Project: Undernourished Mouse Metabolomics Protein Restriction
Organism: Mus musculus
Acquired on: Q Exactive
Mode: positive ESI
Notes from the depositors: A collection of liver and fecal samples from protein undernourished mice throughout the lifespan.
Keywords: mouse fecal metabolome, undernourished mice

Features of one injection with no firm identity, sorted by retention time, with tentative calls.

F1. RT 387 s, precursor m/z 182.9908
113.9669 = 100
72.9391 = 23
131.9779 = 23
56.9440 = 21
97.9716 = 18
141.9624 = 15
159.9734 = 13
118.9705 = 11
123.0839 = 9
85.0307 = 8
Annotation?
Likely inorganic or metal-containing ion. (p = 0.80)

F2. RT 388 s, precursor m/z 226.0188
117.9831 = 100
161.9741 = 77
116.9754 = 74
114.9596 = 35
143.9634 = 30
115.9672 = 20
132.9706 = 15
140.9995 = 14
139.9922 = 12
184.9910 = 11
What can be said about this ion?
Likely inorganic or metal-containing ion. (p = 0.80)

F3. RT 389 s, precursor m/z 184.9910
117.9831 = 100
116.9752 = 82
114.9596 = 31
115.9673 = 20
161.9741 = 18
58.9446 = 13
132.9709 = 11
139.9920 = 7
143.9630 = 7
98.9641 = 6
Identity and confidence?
Likely inorganic or metal-containing ion. (p = 0.80)

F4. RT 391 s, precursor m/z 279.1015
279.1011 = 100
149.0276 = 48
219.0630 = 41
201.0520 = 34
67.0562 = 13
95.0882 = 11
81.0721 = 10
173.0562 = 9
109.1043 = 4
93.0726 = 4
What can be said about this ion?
Best ion formula, uncertain: C10H19N2O5S+. The call may need more than this one scan.

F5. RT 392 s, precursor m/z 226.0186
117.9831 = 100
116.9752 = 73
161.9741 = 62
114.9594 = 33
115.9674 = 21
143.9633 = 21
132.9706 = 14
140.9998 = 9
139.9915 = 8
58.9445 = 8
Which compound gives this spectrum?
Likely inorganic or metal-containing ion. (p = 0.80)

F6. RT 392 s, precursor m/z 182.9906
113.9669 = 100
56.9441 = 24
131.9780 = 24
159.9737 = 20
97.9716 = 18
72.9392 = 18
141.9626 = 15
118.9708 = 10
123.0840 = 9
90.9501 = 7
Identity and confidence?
Likely inorganic or metal-containing ion. (p = 0.80)

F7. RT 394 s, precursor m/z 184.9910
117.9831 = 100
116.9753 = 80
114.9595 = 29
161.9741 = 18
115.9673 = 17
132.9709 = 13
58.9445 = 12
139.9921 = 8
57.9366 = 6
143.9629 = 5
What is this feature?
Likely inorganic or metal-containing ion. (p = 0.80)

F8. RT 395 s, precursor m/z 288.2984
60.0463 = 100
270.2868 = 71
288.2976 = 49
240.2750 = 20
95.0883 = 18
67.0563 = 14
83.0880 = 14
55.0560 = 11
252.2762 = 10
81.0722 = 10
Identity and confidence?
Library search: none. Formula: undetermined. Losses from the precursor: H2O to 270.2868, 2 H2O to 252.2762.

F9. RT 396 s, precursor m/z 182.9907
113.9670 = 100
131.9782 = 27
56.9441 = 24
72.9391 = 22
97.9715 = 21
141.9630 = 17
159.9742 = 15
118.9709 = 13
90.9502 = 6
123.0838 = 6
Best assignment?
Likely inorganic or metal-containing ion. (p = 0.80)

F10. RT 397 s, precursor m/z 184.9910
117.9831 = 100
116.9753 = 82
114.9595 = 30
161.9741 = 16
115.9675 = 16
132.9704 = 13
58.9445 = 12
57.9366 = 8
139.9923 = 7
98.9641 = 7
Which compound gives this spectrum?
Likely inorganic or metal-containing ion. (p = 0.80)

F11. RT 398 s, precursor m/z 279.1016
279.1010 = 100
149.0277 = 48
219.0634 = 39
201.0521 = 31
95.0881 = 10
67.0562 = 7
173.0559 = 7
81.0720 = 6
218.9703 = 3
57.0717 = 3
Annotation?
Best ion formula, uncertain: C10H19N2O5S+. The call may need more than this one scan.

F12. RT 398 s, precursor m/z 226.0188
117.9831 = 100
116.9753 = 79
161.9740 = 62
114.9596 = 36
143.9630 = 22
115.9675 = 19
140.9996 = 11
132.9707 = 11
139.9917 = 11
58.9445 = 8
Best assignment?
Likely inorganic or metal-containing ion. (p = 0.80)

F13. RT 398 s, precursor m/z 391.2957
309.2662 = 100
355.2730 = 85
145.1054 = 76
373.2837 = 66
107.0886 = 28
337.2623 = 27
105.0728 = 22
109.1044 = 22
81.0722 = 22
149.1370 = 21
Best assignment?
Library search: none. Formula: undetermined. Losses from the precursor: H2O to 373.2837, 2 H2O to 355.2730, 3 H2O to 337.2623.

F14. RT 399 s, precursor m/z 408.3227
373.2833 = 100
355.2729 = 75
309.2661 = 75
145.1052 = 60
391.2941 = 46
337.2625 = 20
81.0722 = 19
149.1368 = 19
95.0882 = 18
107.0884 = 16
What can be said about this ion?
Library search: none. Candidate ion formulas, none certain: C23H42N3O3+, score 0.91. If right, neutral C23H41N3O3, [M+H]+. Assuming C23H42N3O3+: fragments: 391.2941 C23H39N2O3+, 373.2833 C23H37N2O2+, 355.2729 C23H35N2O+, 337.2625 C23H33N2+.

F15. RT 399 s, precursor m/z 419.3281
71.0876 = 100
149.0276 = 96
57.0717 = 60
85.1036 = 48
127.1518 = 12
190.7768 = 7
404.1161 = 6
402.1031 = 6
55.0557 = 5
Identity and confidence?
Best ion formula, uncertain: C25H43N2O3+. A better scan would help confirm this. Some main peaks are unassigned, so the spectrum may be mixed.
